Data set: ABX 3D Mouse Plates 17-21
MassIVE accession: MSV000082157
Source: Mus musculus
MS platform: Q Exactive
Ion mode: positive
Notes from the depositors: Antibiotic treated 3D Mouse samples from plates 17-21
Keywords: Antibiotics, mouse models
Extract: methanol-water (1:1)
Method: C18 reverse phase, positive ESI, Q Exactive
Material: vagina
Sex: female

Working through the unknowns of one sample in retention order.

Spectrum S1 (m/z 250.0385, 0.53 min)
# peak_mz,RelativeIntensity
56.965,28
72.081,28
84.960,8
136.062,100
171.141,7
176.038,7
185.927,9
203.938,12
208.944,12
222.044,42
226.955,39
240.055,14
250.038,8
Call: Losses from the precursor: CO to 222.044. No formula scored well. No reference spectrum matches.

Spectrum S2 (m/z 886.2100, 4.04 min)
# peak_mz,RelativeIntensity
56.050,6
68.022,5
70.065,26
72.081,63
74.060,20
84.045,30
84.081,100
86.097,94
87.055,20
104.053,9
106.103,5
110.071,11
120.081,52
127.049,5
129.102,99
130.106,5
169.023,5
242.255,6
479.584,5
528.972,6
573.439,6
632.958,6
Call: No formula scored well. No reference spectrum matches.

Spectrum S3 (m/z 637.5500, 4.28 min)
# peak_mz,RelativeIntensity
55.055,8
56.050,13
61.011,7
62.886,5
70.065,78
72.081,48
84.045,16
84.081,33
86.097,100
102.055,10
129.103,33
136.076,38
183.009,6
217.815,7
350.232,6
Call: Tentative formulas, best first: C38H73N2O5+ 0.42. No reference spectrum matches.

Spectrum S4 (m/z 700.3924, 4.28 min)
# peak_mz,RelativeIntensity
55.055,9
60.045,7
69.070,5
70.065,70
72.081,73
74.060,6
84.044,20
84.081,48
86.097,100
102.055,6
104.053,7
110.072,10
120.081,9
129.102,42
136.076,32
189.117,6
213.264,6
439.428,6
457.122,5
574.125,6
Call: No formula scored well. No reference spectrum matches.

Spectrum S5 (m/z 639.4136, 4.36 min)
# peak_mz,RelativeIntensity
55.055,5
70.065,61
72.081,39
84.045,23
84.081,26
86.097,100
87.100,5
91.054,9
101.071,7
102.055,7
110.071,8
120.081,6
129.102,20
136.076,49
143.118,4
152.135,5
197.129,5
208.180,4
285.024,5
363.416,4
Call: No formula scored well. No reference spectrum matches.

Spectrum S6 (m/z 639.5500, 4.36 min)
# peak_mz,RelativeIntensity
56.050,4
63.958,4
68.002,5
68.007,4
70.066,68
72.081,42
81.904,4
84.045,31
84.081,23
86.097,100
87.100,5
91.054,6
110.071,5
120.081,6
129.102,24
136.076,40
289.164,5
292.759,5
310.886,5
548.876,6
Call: No formula scored well. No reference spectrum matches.

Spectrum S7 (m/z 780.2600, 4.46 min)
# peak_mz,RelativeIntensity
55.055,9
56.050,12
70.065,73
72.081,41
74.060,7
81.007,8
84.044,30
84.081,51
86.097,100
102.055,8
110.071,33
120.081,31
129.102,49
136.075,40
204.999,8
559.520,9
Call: No formula scored well. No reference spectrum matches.

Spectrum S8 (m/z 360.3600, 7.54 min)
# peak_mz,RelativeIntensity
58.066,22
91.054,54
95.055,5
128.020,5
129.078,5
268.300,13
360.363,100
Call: No formula scored well. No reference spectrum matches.

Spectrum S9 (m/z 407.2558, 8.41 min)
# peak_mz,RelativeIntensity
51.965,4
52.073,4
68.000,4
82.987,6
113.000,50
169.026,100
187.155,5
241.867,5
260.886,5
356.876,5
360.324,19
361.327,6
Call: Tentative formulas, best first: C20H40O6P+ 0.21. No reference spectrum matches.

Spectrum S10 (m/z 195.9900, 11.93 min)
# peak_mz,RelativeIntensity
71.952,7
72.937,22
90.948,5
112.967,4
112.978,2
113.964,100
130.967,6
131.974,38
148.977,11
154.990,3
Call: Likely inorganic or metal-containing ion.
